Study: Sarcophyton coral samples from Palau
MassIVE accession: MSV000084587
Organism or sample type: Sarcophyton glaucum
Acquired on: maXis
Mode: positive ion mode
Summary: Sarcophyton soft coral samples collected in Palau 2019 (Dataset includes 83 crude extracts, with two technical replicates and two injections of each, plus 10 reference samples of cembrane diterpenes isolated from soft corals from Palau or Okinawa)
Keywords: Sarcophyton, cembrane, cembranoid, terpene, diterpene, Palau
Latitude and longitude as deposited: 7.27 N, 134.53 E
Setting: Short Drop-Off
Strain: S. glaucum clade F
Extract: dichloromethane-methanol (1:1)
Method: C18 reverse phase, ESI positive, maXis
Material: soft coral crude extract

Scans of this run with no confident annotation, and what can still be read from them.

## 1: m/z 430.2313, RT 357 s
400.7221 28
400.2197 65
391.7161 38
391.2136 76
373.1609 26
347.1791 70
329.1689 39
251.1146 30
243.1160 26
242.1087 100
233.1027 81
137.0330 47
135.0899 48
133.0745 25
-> Precursor loses CH2O to 400.2197. No formula scored well. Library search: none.

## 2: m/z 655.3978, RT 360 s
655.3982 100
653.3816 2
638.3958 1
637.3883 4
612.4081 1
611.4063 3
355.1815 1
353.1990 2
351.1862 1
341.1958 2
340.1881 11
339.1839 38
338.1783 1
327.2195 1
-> C40H56NaO6+; most likely C40H56O6 as [M+Na]+. No structure assigned.

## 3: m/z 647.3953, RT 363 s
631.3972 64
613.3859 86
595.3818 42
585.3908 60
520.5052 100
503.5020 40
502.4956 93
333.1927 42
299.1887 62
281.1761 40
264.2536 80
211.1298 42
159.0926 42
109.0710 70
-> No formula scored well. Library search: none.
